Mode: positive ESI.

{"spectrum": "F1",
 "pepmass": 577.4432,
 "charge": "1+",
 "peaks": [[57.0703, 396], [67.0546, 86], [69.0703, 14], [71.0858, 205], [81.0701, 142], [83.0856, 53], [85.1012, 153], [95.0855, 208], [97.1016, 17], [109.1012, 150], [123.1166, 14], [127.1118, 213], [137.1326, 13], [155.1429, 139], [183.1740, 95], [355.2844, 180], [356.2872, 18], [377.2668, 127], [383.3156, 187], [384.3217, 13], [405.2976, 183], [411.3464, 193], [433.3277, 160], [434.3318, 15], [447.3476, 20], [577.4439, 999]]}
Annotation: Tentative composition C33H62NaO6+. Eluted at 607 s.
Peak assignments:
- 57.0703: C4H9+
- 67.0546: C5H7+
- 71.0858: C5H11+
- 81.0701: C6H9+
- 83.0856: C6H11+
- 85.1012: C6H13+
- 95.0855: C7H11+
- 97.1016: C7H13+
- 109.1012: C8H13+
- 127.1118: C8H15O+
- 155.1429: C10H19O+
- 183.1740: C12H23O+
- 355.2844: C21H39O4+
- 377.2668: C21H38NaO4+
- 383.3156: C23H43O4+
- 405.2976: C23H42NaO4+
- 411.3464: C25H47O4+
- 433.3277: C25H46NaO4+
- 577.4439: C33H62NaO6+ (precursor)

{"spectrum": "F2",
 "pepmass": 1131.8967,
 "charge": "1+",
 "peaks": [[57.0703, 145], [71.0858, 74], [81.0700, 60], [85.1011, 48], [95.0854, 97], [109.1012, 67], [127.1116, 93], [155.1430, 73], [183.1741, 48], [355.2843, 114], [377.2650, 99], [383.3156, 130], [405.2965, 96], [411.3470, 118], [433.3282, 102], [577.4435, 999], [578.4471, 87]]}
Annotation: Composition C66H124NaO12+; not identified further. Another ion of the same compound would help confirm this. Much of the strong signal is not assigned to this ion. Eluted at 607 s.

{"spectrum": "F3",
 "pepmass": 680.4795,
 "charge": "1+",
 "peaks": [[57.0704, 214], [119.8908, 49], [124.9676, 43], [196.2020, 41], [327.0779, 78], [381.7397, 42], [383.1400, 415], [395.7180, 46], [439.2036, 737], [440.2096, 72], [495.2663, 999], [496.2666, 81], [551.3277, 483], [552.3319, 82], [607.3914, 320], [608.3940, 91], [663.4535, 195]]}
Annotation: [M+NH4]+ of C42H63O4P, probably Tris(2,4-di-tert-butylphenyl)phosphate, CC(C)(C)c1ccc(OP(=O)(Oc2ccc(C(C)(C)C)cc2C(C)(C)C)Oc2ccc(C(C)(C)C)cc2C(C)(C)C)c(C(C)(C)C)c1. Class: Organic phosphoric acids and derivatives. Estimated probability 0.85. Eluted at 610 s.
Peak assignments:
- 57.0704: C4H9+ (piece *C(C)(C)C)
- 327.0779: C18H16O4P+
- 383.1400: C22H24O4P+
- 439.2036: C26H32O4P+
- 495.2663: C30H40O4P+
- 551.3277: C34H48O4P+
- 607.3914: C38H56O4P+
- 663.4535: C42H64O4P+
Structure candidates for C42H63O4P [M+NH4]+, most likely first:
- Tris(2,4-di-tert-butylphenyl)phosphate, CC(C)(C)c1ccc(OP(=O)(Oc2ccc(C(C)(C)C)cc2C(C)(C)C)Oc2ccc(C(C)(C)C)cc2C(C)(C)C)c(C(C)(C)C)c1 0.85
- not listed 0.15

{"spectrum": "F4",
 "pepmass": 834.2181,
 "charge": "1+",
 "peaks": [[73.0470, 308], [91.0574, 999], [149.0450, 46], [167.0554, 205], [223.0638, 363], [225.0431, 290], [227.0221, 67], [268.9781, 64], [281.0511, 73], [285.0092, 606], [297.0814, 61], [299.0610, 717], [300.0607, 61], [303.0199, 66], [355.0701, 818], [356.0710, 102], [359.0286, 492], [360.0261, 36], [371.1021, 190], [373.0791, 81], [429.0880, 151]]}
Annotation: Reads as siloxane background ion. Estimated probability 0.95. Eluted at 611 s.

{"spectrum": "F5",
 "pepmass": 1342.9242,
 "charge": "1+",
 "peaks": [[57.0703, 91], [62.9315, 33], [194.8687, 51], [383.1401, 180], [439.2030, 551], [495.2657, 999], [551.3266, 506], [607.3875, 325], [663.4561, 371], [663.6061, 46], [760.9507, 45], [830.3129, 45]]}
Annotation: [2M+NH4]+ of C42H63O4P, probably Tris(2,4-di-tert-butylphenyl)phosphate, CC(C)(C)c1ccc(OP(=O)(Oc2ccc(C(C)(C)C)cc2C(C)(C)C)Oc2ccc(C(C)(C)C)cc2C(C)(C)C)c(C(C)(C)C)c1. Class: Organic phosphoric acids and derivatives. Another ion of the same compound would help confirm this. Estimated probability 0.80. Eluted at 612 s.
Peak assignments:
- 57.0703: C4H9+ (piece *C(C)(C)C)
- 383.1401: C22H24O4P+
- 439.2030: C26H32O4P+

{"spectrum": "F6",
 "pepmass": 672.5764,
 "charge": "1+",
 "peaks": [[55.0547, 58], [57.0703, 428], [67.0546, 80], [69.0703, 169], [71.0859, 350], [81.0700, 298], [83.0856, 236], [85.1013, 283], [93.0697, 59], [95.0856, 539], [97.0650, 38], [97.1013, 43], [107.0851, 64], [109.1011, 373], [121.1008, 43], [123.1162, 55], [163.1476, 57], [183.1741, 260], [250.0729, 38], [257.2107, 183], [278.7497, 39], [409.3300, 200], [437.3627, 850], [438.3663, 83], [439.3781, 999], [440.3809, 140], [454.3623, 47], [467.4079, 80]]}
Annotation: Tentative composition C39H78NO7+. Eluted at 614 s.
Peak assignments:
- 55.0547: C4H7+
- 57.0703: C4H9+
- 67.0546: C5H7+
- 69.0703: C5H9+
- 71.0859: C5H11+
- 81.0700: C6H9+
- 83.0856: C6H11+
- 85.1013: C6H13+
- 93.0697: C7H9+
- 95.0856: C7H11+
- 97.1013: C7H13+
- 107.0851: C8H11+
- 109.1011: C8H13+
- 121.1008: C9H13+
- 123.1162: C9H15+
- 163.1476: C12H19+
- 183.1741: C12H23O+
- 257.2107: C15H29O3+
- 439.3781: C27H51O4+
- 467.4079: C29H55O4+

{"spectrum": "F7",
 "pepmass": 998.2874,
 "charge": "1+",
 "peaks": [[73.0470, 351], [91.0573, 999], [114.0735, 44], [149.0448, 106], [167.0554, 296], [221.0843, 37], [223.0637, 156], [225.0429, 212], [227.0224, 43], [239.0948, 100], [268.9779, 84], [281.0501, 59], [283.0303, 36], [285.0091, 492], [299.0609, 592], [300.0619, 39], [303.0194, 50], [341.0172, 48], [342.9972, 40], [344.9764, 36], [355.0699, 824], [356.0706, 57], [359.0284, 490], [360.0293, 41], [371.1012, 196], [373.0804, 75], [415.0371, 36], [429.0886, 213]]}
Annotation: Reads as siloxane background ion. Estimated probability 0.95. Eluted at 615 s.

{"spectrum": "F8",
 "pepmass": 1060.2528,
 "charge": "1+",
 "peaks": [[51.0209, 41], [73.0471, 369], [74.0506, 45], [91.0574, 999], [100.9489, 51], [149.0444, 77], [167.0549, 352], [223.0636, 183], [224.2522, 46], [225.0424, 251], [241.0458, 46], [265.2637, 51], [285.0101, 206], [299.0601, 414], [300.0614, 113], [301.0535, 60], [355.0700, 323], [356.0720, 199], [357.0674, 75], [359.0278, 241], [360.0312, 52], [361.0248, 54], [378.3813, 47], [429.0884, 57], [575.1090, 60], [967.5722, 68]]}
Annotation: Reads as siloxane background ion. Estimated probability 0.95. Eluted at 615 s.

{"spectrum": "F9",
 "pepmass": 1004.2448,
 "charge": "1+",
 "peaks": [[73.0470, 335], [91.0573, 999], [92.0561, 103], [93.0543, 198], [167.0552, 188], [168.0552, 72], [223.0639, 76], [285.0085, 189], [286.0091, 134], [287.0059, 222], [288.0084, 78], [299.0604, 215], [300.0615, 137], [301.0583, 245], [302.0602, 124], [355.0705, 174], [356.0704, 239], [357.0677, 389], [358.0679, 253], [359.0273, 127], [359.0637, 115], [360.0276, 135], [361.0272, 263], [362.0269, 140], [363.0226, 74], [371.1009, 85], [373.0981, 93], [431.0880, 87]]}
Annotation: Low-mass fragments fit 168.0552 C10H6N3+, 93.0543 C3H9O3+. Eluted at 616 s.

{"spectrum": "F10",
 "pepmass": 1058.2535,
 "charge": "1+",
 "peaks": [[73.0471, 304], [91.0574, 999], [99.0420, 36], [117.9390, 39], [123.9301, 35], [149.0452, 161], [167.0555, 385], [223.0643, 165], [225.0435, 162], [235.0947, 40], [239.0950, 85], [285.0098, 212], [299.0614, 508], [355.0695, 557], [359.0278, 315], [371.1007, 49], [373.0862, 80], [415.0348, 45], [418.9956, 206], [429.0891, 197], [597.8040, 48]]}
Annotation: Reads as siloxane background ion. Estimated probability 0.95. Eluted at 617 s.

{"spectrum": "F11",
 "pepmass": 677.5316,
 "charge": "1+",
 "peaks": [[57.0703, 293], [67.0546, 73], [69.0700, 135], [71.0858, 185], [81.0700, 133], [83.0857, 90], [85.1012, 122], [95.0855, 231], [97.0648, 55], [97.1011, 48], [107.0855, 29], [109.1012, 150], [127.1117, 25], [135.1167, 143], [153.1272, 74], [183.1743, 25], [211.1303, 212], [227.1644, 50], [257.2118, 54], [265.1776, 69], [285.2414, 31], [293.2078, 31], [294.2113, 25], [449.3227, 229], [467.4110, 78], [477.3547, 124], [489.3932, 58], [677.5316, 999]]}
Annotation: Tentative composition C39H74NaO7+. Eluted at 619 s.
Peak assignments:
- 57.0703: C4H9+
- 67.0546: C5H7+
- 69.0700: C5H9+
- 71.0858: C5H11+
- 81.0700: C6H9+
- 83.0857: C6H11+
- 85.1012: C6H13+
- 95.0855: C7H11+
- 97.0648: C6H9O+
- 97.1011: C7H13+
- 107.0855: C8H11+
- 109.1012: C8H13+
- 127.1117: C8H15O+
- 135.1167: C10H15+
- 153.1272: C10H17O+
- 183.1743: C12H23O+
- 211.1303: C10H20NaO3+
- 227.1644: C13H23O3+
- 257.2118: C15H29O3+
- 265.1776: C14H26NaO3+
- 285.2414: C17H33O3+
- 293.2078: C16H30NaO3+
- 449.3227: C25H46NaO5+
- 467.4110: C29H55O4+
- 477.3547: C27H50NaO5+
- 489.3932: C29H54NaO4+
- 677.5316: C39H74NaO7+ (precursor)

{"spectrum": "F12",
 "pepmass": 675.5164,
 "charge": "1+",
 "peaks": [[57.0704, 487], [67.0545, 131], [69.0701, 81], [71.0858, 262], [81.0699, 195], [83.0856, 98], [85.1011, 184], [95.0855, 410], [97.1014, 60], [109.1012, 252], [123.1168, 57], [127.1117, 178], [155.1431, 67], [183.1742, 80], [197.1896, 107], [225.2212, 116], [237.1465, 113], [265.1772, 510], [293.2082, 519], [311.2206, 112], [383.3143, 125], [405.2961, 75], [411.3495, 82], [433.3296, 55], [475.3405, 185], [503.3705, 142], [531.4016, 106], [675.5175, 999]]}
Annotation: Tentative composition C39H72NaO7+. Eluted at 619 s.
Peak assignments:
- 57.0704: C4H9+
- 67.0545: C5H7+
- 69.0701: C5H9+
- 71.0858: C5H11+
- 81.0699: C6H9+
- 83.0856: C6H11+
- 85.1011: C6H13+
- 95.0855: C7H11+
- 97.1014: C7H13+
- 109.1012: C8H13+
- 123.1168: C9H15+
- 127.1117: C8H15O+
- 155.1431: C10H19O+
- 183.1742: C12H23O+
- 197.1896: C13H25O+
- 225.2212: C15H29O+
- 237.1465: C12H22NaO3+
- 265.1772: C14H26NaO3+
- 293.2082: C16H30NaO3+
- 405.2961: C23H42NaO4+
- 475.3405: C27H48NaO5+
- 503.3705: C29H52NaO5+
- 531.4016: C31H56NaO5+
- 675.5175: C39H72NaO7+ (precursor)

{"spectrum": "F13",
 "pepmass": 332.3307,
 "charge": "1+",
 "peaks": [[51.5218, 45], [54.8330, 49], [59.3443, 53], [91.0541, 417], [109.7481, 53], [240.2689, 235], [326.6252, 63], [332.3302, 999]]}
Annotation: Benzyl-dimethyl-tetradecylammonium, CCCCCCCCCCCCCC[N+](C)(C)Cc1ccccc1 or a close isomer (C23H42N, [M]+). Class: Benzene and substituted derivatives. Estimated probability 0.97. Eluted at 620 s.
Peak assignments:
- 91.0541: C7H7+
- 240.2689: C16H34N+
- 332.3302: C23H42N+ (precursor)
Structure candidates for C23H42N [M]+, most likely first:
- Benzyl-dimethyl-tetradecylammonium, CCCCCCCCCCCCCC[N+](C)(C)Cc1ccccc1 0.97
- not listed 0.03

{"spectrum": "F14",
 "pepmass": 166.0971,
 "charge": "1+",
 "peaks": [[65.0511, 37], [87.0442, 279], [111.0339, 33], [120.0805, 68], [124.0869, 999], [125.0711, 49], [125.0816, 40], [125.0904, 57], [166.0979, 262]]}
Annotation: Tentative composition C8H12N3O+. This spectrum alone may not be enough to confirm it. Estimated probability 0.61. Eluted at 621 s.
Peak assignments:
- 124.0869: C6H10N3+
- 125.0711: C6H9N2O+
- 166.0979: C8H12N3O+ (precursor)

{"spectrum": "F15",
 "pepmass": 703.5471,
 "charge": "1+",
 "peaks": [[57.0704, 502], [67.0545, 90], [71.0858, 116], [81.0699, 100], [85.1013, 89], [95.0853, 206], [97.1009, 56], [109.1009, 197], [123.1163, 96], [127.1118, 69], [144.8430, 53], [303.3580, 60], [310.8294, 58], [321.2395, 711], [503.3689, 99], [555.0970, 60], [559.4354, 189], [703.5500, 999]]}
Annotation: Tentative composition C41H76NaO7+. Eluted at 625 s.
Peak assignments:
- 57.0704: C4H9+
- 67.0545: C5H7+
- 71.0858: C5H11+
- 81.0699: C6H9+
- 85.1013: C6H13+
- 95.0853: C7H11+
- 97.1009: C7H13+
- 109.1009: C8H13+
- 123.1163: C9H15+
- 127.1118: C8H15O+
- 321.2395: C18H34NaO3+
- 503.3689: C29H52NaO5+
- 559.4354: C33H60NaO5+
- 703.5500: C41H76NaO7+ (precursor)

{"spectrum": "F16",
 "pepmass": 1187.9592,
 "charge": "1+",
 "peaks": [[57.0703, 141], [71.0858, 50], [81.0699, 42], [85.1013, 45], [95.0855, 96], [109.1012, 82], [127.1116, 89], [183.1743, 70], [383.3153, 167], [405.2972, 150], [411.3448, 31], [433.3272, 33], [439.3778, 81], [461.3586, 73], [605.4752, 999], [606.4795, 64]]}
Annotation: Tentative composition C70H132NaO12+. Much of the strong signal is not assigned to this ion. Eluted at 631 s.

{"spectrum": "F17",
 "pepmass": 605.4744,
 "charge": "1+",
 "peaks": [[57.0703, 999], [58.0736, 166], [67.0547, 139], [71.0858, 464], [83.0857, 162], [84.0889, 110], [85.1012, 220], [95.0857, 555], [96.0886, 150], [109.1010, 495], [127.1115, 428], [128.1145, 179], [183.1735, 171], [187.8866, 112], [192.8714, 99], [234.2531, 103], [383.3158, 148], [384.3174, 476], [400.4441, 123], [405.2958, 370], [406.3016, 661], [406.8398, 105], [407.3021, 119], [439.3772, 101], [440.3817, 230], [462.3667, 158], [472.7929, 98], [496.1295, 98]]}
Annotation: C35H66NaO6+; most likely C35H66O6 as [M+Na]+. No structure assigned. Class: Glycerolipids. Estimated probability 0.74. Eluted at 634 s.
Peak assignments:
- 57.0703: C4H9+
- 67.0547: C5H7+
- 71.0858: C5H11+
- 83.0857: C6H11+
- 85.1012: C6H13+
- 95.0857: C7H11+
- 109.1010: C8H13+
- 127.1115: C8H15O+
- 183.1735: C12H23O+
- 383.3158: C23H43O4+
- 405.2958: C23H42NaO4+

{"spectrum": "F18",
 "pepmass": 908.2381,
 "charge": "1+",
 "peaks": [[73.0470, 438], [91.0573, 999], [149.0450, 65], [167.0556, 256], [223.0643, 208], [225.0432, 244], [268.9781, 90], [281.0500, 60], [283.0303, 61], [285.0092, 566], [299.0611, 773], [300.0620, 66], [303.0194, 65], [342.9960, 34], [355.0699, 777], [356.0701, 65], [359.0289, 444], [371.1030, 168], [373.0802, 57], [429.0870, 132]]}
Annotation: Reads as siloxane background ion. Estimated probability 0.95. Eluted at 637 s.

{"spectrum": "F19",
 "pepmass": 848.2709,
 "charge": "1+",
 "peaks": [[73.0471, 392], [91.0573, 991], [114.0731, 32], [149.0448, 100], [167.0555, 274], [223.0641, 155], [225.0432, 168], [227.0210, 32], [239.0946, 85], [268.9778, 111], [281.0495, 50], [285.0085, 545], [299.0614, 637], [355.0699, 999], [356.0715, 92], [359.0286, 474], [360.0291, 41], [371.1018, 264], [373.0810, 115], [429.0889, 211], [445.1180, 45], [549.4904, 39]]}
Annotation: Reads as siloxane background ion. Estimated probability 0.95. Eluted at 639 s.

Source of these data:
Species named by the depositors: Homo sapiens
Mass spectrometer: Q Exactive
Preparation in this study: Thermo Q Exactive, C18 reversed-phase UHPLC, positive polarity data-dependent LC-MS/MS.
Run details: method: C18 RP-UHPLC, positive mode, Q Exactive; product: Abbott Total Comfort; material: baby formula
Project: FOOD Project - Baby Formula
MassIVE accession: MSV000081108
